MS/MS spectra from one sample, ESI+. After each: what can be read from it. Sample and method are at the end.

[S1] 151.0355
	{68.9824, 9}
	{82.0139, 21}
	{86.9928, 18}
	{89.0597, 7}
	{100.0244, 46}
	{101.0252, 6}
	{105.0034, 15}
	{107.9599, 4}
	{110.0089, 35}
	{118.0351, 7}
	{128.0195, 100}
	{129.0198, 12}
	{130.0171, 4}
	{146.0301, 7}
Reads as magnesium adduct ion (MgC5H7N2O2+). Estimated probability 0.79. Elutes at 294 s.

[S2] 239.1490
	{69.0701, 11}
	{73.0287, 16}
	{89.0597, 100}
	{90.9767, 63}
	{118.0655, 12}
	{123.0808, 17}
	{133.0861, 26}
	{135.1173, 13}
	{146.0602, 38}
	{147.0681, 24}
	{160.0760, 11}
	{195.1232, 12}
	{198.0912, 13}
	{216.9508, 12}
[M+H]+ of C10H22O6; best candidate, uncertain: pentaethylene glycol, OCCOCCOCCOCCOCCO. Elutes at 295 s.

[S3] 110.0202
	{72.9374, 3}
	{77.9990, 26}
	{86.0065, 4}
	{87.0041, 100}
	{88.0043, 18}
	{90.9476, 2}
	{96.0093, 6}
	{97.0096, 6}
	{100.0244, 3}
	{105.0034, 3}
Reads as magnesium adduct ion (MgC2H4N3O+). Estimated probability 0.91. Elutes at 296 s.

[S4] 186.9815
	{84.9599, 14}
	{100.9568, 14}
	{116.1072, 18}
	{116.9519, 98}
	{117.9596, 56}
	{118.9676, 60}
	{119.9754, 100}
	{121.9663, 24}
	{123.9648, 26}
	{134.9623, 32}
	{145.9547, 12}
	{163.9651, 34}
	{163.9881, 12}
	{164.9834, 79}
Likely inorganic or metal-containing ion. Estimated probability 0.80. Elutes at 298 s.

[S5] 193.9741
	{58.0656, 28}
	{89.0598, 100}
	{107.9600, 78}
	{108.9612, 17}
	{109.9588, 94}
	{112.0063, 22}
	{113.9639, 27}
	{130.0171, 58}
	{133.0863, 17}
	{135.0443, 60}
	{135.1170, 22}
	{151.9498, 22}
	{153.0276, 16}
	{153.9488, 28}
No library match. No confident formula. Elutes at 300 s.

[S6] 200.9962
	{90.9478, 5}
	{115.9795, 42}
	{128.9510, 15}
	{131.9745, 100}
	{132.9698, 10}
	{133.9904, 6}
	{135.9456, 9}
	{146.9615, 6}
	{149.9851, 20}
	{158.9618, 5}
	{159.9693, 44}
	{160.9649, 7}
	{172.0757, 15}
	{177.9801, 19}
Likely inorganic or metal-containing ion. Estimated probability 0.80. Elutes at 301 s.

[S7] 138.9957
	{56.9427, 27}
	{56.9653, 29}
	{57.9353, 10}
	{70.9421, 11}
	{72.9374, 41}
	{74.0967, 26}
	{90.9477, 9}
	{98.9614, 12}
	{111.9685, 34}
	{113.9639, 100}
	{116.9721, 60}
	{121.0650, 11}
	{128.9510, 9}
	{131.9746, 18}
Likely inorganic or metal-containing ion. Estimated probability 0.80. Elutes at 301 s.

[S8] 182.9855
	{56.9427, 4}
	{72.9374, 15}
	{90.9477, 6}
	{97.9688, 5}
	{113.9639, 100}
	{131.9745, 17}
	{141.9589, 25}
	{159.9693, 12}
Likely inorganic or metal-containing ion. Estimated probability 0.80. Elutes at 301 s.

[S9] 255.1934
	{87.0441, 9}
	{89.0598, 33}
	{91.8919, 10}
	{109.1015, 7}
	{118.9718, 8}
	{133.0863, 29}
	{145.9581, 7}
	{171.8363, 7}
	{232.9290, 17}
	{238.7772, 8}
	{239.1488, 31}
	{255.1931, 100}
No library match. No confident formula. Elutes at 303 s.

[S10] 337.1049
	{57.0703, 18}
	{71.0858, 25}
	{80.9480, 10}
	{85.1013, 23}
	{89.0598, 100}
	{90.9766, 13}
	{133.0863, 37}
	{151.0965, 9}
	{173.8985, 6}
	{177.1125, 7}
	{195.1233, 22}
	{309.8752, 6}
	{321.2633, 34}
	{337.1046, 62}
[M+Na]+ of C18H18O5, probably Diethylene glycol dibenzoate, O=C(OCCOCCOC(=O)c1ccccc1)c1ccccc1. Another ion of the same compound would help confirm this. Estimated probability 0.80. Elutes at 303 s.
Peak assignments: m/z 57.0703 C4H9+; m/z 71.0858 C5H11+; m/z 85.1013 C6H13+; m/z 337.1046 C18H18NaO5+ precursor

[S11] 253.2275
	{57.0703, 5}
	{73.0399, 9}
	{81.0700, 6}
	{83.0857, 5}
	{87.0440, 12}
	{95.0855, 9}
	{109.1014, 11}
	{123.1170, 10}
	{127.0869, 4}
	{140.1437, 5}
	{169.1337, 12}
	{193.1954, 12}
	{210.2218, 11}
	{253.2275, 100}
Best ion formula, uncertain: C15H29N2O+. Estimated probability 0.81. Elutes at 304 s.
Structure candidates for C15H29N2O [M]+, most likely first: CC1(C)C2CCC(C2)C1(C)NC(=O)C[N+](C)(C)C 0.10; not listed 0.90
Peak assignments: m/z 57.0703 C4H9+; m/z 73.0399 C2H5N2O+; m/z 81.0700 C6H9+; m/z 83.0857 C6H11+; m/z 95.0855 C7H11+; m/z 109.1014 C8H13+; m/z 123.1170 C9H15+; m/z 127.0869 C6H11N2O+; m/z 140.1437 C9H18N+; m/z 169.1337 C9H17N2O+; m/z 193.1954 C14H25+; m/z 210.2218 C14H28N+; m/z 253.2275 C15H29N2O+ precursor

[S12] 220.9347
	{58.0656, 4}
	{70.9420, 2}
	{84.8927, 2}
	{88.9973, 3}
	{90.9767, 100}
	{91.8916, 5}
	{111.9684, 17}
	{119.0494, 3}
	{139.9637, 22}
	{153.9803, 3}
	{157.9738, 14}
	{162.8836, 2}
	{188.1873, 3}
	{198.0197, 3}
Likely inorganic or metal-containing ion. Estimated probability 0.80. Elutes at 306 s.

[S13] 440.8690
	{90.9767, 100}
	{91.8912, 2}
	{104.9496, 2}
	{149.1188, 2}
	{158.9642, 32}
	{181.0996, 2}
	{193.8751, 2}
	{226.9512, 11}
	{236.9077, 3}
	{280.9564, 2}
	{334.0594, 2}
Likely inorganic or metal-containing ion. Estimated probability 0.80. Elutes at 306 s.

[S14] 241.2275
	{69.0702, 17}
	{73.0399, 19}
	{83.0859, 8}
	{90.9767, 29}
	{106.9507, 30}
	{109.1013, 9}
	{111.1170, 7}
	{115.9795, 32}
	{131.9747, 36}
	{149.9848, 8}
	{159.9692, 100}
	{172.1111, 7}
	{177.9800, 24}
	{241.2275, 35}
Best ion formula, uncertain: C14H29N2O+. This scan alone may not settle the call. Some main peaks are unassigned, so the spectrum may be mixed. Elutes at 306 s.

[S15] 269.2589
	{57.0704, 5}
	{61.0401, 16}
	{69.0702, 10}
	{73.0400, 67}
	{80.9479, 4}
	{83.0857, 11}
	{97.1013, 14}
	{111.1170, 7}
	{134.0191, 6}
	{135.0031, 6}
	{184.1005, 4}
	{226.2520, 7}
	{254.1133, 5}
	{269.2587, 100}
Likely formula C16H32N2O ([M+H]+, ion C16H33N2O+). Estimated probability 0.80. Elutes at 306 s.
Peak assignments: m/z 57.0704 C4H9+; m/z 69.0702 C5H9+; m/z 73.0400 C2H5N2O+; m/z 83.0857 C6H11+; m/z 97.1013 C7H13+; m/z 111.1170 C8H15+; m/z 269.2587 C16H33N2O+ precursor

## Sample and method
Acquired on: Q Exactive
Sample: blank or medium control
Study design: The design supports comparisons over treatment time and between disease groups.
Study: Untargeted Metabolomics Samples UCSD
Accession: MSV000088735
